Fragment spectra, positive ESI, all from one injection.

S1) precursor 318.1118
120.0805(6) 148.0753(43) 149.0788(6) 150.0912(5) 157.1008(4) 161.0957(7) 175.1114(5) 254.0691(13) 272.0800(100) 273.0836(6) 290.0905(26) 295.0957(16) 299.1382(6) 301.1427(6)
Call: Low-mass fragments fit 150.0912 C9H12NO+, 120.0805 C8H10N+. Observed at 3.9 min.

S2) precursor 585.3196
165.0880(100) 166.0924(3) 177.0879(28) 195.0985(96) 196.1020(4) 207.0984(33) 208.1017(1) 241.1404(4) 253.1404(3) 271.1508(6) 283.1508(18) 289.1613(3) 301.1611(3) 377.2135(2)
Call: No confident match or formula. Observed at 3.9 min.

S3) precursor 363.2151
123.0437(48)(C7H7O2+) 145.1008(68)(C11H13+) 147.1165(68)(C11H15+) 150.0910(43) 159.1164(51)(C12H15+) 163.0723(100) 168.1015(40) 177.0881(75) 187.1478(66)(C14H19+ loss of C7H12O5) 197.0804(50)(C10H13O4+ loss of C11H18O) 201.1633(59)(C15H21+ loss of C6H10O5) 207.0986(78) 327.1944(56)(C21H27O3+ loss of 2 H2O) 345.2048(70)(C21H29O4+ loss of H2O)
Call: C21H31O5+; most likely C21H30O5 as [M+H]+. No structure assigned. Observed at 4.0 min.

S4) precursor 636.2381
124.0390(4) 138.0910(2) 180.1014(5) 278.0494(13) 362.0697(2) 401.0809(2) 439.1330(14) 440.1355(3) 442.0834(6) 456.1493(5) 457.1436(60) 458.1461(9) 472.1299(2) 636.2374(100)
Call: Low-mass fragments fit 124.0390 C6H6NO2+. Candidate ion formulas, none certain: C29H38N3O13+ (score 0.29, explains 97%). Observed at 3.9 min.

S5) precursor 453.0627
86.0599(39) 286.0618(9) 287.0697(100)(C19H11O3+ loss of C4H6O5S) 288.0742(20) 315.0645(86)(C20H11O4+ loss of C3H6O4S) 316.0704(39) 333.0752(11)(C20H13O5+ loss of C3H4O3S) 343.0407(9)(C21H11O3S+ loss of C2H6O5) 371.0363(26) 399.0312(10) 417.0421(9)(C23H13O6S+ loss of 2 H2O) 435.0522(59)(C23H15O7S+ loss of H2O) 435.1887(9) 436.0559(8)
Call: C23H17O8S+; most likely C23H16O8S as [M+H]+. No structure assigned. Observed at 3.9 min.

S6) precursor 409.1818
139.0363(44)(C5H8NaO3+) 163.0725(2) 177.0880(3) 178.0922(2) 198.1122(3) 207.0986(3) 208.1020(3) 275.1249(100)(C14H20NaO4+ loss of C5H10O4) 276.1282(9) 373.1612(22) 374.1644(3) 391.1712(39)(C19H28NaO7+ loss of H2O) 392.1743(5) 409.1811(89)(precursor)
Call: C19H30NaO8+; most likely C19H30O8 as [M+Na]+. No structure assigned. Observed at 4.0 min.

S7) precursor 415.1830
162.0158(4) 163.0236(100)(C5H7O6+) 164.0273(3) 174.0522(5)(C8H9NNaO2+) 203.0912(5)(C9H15O5+) 218.0782(12)(C10H13NNaO3+ loss of C10H15NO3) 220.0939(7)(C10H15NNaO3+ loss of C10H13NO3) 234.1095(3) 330.1535(7) 331.1618(34)(C16H24N2NaO4+ loss of C4H4O2) 332.1653(3) 373.1722(35)(C18H26N2NaO5+ loss of C2H2O) 374.1753(4) 415.1819(28)(precursor)
Call: Best ion formula, uncertain: C20H28N2NaO6+. Another ion of the same compound would help confirm this. Observed at 3.9 min.

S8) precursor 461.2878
85.0627(8) 113.0571(6) 242.0759(7) 311.1998(22)(C21H27O2+ loss of C6H14O4) 329.2103(9)(C21H29O3+ loss of C6H12O3) 337.2154(27) 357.2049(7)(C22H29O4+ loss of C5H12O2) 389.2465(14)(C27H33O2+ loss of H8O4) 407.2569(57)(C27H35O3+ loss of 3 H2O) 408.2602(9) 425.2675(100)(C27H37O4+ loss of 2 H2O) 426.2710(17) 443.2778(32)(C27H39O5+ loss of H2O) 461.2898(54)(precursor)
Call: C27H41O6+; most likely C27H40O6 as [M+H]+. No structure assigned. Class: Steroids and steroid derivatives. Observed at 4.0 min.

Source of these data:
Species: Alternaria
Acquired on: Q Exactive
Sample: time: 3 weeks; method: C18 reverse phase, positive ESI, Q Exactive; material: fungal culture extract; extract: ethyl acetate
Title: Chemical and Genetic Fungal Diversity
Tags: LCMS, ALTERNARIA
